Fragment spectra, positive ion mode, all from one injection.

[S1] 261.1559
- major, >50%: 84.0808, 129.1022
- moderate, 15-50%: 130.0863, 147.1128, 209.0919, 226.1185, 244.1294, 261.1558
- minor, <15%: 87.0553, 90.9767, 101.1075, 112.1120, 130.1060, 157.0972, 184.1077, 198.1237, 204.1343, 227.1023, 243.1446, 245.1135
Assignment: Tentatively Asparaginyl-Lysine, NCCCCC(NC(=O)C(N)CC(N)=O)C(=O)O or a related isomer (C10H20N4O4, [M+H]+). Observed at 0.5 min.
Candidates for C10H20N4O4 [M+H]+, with the chance of each: Asparaginyl-Lysine, NCCCCC(NC(=O)C(N)CC(N)=O)C(=O)O: 0.64; something else: 0.36
Peak assignments: m/z 84.0808 C5H10N+; m/z 87.0553 C3H7N2O+; m/z 101.1075 C5H13N2+; m/z 129.1022 C6H13N2O+; m/z 130.0863 C6H12NO2+; m/z 147.1128 C6H15N2O2+; m/z 157.0972 C7H13N2O2+; m/z 184.1077 C8H14N3O2+ (C2H7NO2 lost); m/z 226.1185 C10H16N3O3+ (H2O + NH3 lost); m/z 244.1294 C10H18N3O4+ (NH3 lost); m/z 261.1558 precursor

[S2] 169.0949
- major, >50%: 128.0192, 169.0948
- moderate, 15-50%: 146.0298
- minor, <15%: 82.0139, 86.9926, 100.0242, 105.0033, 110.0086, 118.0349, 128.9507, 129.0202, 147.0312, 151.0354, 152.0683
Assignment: Reads as magnesium adduct ion (MgC7H15NO2+). Observed at 0.5 min.

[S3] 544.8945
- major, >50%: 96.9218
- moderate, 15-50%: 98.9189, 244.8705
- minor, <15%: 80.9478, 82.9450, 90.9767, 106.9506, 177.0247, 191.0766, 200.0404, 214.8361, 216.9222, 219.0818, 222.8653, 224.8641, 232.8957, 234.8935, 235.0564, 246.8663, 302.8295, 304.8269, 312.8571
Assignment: Likely inorganic or metal-containing ion. Observed at 0.6 min.

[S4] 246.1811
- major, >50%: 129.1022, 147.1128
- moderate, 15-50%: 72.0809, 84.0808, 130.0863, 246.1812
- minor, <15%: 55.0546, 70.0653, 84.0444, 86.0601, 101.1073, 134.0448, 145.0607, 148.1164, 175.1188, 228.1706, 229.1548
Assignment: Tentatively Valyllysine, CC(C)C(N)C(=O)NC(CCCCN)C(=O)O or a related isomer (C11H23N3O3, [M+H]+). Class: Carboxylic acids and derivatives. Observed at 0.6 min.
Candidates for C11H23N3O3 [M+H]+, with the chance of each: Valyllysine, CC(C)C(N)C(=O)NC(CCCCN)C(=O)O: 0.62; something else: 0.38
Peak assignments: m/z 72.0809 C4H10N+; m/z 84.0444 C4H6NO+; m/z 84.0808 C5H10N+; m/z 86.0601 C4H8NO+; m/z 101.1073 C5H13N2+; m/z 129.1022 C6H13N2O+; m/z 130.0863 C6H12NO2+; m/z 145.0607 C5H9N2O3+; m/z 147.1128 C6H15N2O2+ (C5H9NO lost); m/z 246.1812 precursor

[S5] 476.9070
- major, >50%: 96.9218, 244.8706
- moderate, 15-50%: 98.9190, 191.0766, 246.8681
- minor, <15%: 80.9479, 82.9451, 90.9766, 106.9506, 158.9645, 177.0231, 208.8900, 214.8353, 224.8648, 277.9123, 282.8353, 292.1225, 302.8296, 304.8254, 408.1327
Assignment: Likely inorganic or metal-containing ion. Observed at 0.6 min.

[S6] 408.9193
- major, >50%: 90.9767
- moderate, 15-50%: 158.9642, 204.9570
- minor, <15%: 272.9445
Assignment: Likely inorganic or metal-containing ion. Observed at 0.6 min.

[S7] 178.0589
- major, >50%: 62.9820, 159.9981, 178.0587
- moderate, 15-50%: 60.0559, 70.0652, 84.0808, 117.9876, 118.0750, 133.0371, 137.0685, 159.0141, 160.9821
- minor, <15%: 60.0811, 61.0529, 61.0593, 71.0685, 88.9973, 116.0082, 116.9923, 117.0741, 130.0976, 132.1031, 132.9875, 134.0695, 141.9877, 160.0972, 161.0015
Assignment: Ion formula probably C6H9N3NaO2+. Observed at 0.6 min.

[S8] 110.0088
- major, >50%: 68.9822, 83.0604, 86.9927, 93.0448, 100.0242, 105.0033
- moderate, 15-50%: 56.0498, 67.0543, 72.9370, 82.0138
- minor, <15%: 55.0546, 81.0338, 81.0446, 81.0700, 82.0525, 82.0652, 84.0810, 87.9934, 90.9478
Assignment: Reads as magnesium adduct ion (MgC3H4NO2+). Observed at 0.5 min.

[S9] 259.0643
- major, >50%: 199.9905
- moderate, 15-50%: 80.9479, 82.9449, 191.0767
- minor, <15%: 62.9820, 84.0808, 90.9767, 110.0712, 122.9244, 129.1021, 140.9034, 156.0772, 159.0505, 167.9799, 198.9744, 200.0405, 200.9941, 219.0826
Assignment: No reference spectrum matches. No confident formula. Neutral losses: C3H9N to 199.9905. Observed at 0.6 min.

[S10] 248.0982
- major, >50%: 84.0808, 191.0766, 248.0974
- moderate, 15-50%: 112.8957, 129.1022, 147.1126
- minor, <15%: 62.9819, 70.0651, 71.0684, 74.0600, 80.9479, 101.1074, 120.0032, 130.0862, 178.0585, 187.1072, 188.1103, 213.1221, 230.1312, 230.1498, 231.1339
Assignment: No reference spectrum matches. No confident formula. Observed at 0.6 min.

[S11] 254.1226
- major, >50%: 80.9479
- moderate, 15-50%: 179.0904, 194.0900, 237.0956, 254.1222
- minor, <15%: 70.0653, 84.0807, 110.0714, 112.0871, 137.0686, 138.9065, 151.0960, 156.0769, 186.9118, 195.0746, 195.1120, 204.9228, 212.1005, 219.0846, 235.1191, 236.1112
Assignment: Ion formula probably C8H17N5NaO3+. This ion alone may not settle the call. Observed at 0.6 min.

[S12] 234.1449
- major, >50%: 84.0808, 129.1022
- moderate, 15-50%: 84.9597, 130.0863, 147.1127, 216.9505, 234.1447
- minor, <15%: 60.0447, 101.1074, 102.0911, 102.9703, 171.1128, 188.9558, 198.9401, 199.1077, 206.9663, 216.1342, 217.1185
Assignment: [M+H]+ of C9H19N3O4; probably Seryl-lysine, NCCCCC(NC(=O)C(N)CO)C(=O)O or a near isomer. Class: Carboxylic acids and derivatives. Observed at 0.5 min.
Candidates for C9H19N3O4 [M+H]+, with the chance of each: Seryl-lysine, NCCCCC(NC(=O)C(N)CO)C(=O)O: 0.76; something else: 0.24
Peak assignments: m/z 60.0447 C2H6NO+; m/z 84.0808 C5H10N+; m/z 101.1074 C5H13N2+; m/z 129.1022 C6H13N2O+; m/z 130.0863 C6H12NO2+; m/z 147.1127 C6H15N2O2+ (C3H5NO2 lost); m/z 199.1077 C9H15N2O3+ (H2O + NH3 lost); m/z 216.1342 C9H18N3O3+ (H2O lost); m/z 217.1185 C9H17N2O4+ (NH3 lost); m/z 234.1447 precursor

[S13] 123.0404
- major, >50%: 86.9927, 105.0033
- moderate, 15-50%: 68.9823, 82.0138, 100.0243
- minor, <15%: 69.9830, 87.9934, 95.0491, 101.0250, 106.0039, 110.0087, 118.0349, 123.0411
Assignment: Reads as magnesium adduct ion (MgC4H7N2O+). A better scan would help confirm this. Observed at 0.5 min.

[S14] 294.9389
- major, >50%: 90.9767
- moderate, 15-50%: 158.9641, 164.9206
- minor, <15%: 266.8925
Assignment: Likely inorganic or metal-containing ion. Observed at 0.6 min.

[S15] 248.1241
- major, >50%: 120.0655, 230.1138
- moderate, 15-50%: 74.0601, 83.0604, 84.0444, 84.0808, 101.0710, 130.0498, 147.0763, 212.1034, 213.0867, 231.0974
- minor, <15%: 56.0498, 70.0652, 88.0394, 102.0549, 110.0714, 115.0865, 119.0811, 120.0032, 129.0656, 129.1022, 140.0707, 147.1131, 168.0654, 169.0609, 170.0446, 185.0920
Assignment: Tentatively Glutaminyl-threonine, CC(O)C(NC(=O)C(N)CCC(N)=O)C(=O)O or a related isomer (C9H17N3O5, [M+H]+). Class: Carboxylic acids and derivatives. Observed at 0.7 min.
Candidates for C9H17N3O5 [M+H]+, with the chance of each: Glutaminyl-threonine, CC(O)C(NC(=O)C(N)CCC(N)=O)C(=O)O: 0.57; something else: 0.43
Peak assignments: m/z 56.0498 C3H6N+; m/z 70.0652 C4H8N+; m/z 74.0601 C3H8NO+; m/z 83.0604 C4H7N2+; m/z 84.0444 C4H6NO+; m/z 84.0808 C5H10N+; m/z 88.0394 C3H6NO2+; m/z 101.0710 C4H9N2O+; m/z 102.0549 C4H8NO2+; m/z 110.0714 C5H8N3+; m/z 115.0865 C5H11N2O+; m/z 119.0811 C4H11N2O2+; m/z 120.0655 C4H10NO3+; m/z 129.0656 C5H9N2O2+; m/z 129.1022 C6H13N2O+; m/z 130.0498 C5H8NO3+; m/z 140.0707 C7H10NO2+; m/z 147.0763 C5H11N2O3+; m/z 147.1131 C6H15N2O2+; m/z 168.0654 C8H10NO3+ (CH8N2O2 lost); m/z 169.0609 C7H9N2O3+ (C2H9NO2 lost); m/z 170.0446 C7H8NO4+ (C2H10N2O lost); m/z 185.0920 C8H13N2O3+ (CH5NO2 lost); m/z 212.1034 C9H14N3O3+ (2 H2O lost); m/z 213.0867 C9H13N2O4+ (H2O + NH3 lost); m/z 230.1138 C9H16N3O4+ (H2O lost); m/z 231.0974 C9H15N2O5+ (NH3 lost)

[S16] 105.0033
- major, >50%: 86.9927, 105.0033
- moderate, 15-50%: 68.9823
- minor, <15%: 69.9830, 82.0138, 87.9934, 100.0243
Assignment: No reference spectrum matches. No confident formula. Neutral losses: H2O to 86.9927, 2 H2O to 68.9823. Observed at 0.5 min.

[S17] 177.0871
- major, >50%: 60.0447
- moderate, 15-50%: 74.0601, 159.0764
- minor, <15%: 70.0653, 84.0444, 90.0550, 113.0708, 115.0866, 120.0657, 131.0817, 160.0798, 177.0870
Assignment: Tentatively H-ser-ala-oh, CC(NC(=O)C(N)CO)C(=O)O or a related isomer (C6H12N2O4, [M+H]+). Observed at 0.7 min.
Candidates for C6H12N2O4 [M+H]+, with the chance of each: H-ser-ala-oh, CC(NC(=O)C(N)CO)C(=O)O: 0.59; something else: 0.41
Peak assignments: m/z 60.0447 C2H6NO+; m/z 70.0653 C4H8N+; m/z 74.0601 C3H8NO+; m/z 90.0550 C3H8NO2+ (C3H5NO2 lost); m/z 113.0708 C5H9N2O+ (CH2O2 + H2O lost); m/z 120.0657 C4H10NO3+ (C2H3NO lost); m/z 131.0817 C5H11N2O2+ (CH2O2 lost); m/z 159.0764 C6H11N2O3+ (H2O lost); m/z 177.0870 precursor

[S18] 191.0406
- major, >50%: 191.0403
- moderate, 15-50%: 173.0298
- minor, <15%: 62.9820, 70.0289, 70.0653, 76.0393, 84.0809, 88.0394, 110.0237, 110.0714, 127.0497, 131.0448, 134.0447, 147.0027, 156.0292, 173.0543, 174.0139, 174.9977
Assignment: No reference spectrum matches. No confident formula. Neutral losses: NH3 to 174.0139, H2O to 173.0298. Low-mass fragments fit 127.0497 C5H7N2O2+. Observed at 0.6 min.

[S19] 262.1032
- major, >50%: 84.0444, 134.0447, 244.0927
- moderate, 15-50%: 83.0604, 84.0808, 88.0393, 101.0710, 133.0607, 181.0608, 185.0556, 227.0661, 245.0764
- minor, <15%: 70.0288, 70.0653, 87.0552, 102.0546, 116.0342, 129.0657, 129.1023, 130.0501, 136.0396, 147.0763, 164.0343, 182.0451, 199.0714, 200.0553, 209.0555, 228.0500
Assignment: Tentatively Gln-Asp, NC(=O)CCC(N)C(=O)NC(CC(=O)O)C(=O)O or a related isomer (C9H15N3O6, [M+H]+). Class: Carboxylic acids and derivatives. Observed at 0.7 min.
Candidates for C9H15N3O6 [M+H]+, with the chance of each: Gln-Asp, NC(=O)CCC(N)C(=O)NC(CC(=O)O)C(=O)O: 0.51; aspartylglutamine, NC(=O)CCC(NC(=O)C(N)CC(=O)O)C(=O)O: 0.04; glu-asn, NC(=O)CC(NC(=O)C(N)CCC(=O)O)C(=O)O: 0.03; something else: 0.42
Peak assignments: m/z 70.0653 C4H8N+; m/z 83.0604 C4H7N2+; m/z 84.0444 C4H6NO+; m/z 84.0808 C5H10N+; m/z 87.0552 C3H7N2O+; m/z 88.0393 C3H6NO2+; m/z 101.0710 C4H9N2O+; m/z 102.0546 C4H8NO2+; m/z 116.0342 C4H6NO3+; m/z 129.0657 C5H9N2O2+; m/z 129.1023 C6H13N2O+; m/z 130.0501 C5H8NO3+; m/z 133.0607 C4H9N2O3+; m/z 134.0447 C4H8NO4+; m/z 147.0763 C5H11N2O3+; m/z 181.0608 C8H9N2O3+ (CH7NO3 lost); m/z 182.0451 C8H8NO4+ (CH8N2O2 lost); m/z 185.0556 C7H9N2O4+ (C2H7NO2 lost); m/z 199.0714 C8H11N2O4+ (CH5NO2 lost); m/z 209.0555 C9H9N2O4+ (2 H2O + NH3 lost); m/z 227.0661 C9H11N2O5+ (H2O + NH3 lost); m/z 244.0927 C9H14N3O5+ (H2O lost); m/z 245.0764 C9H13N2O6+ (NH3 lost)

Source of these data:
Study organism: Mammalia
Mass spectrometer: Q Exactive
Material: in vitro digested food
Extract: 50% methanol
Method: LC-MS/MS, Q Exactive, DDA
Title: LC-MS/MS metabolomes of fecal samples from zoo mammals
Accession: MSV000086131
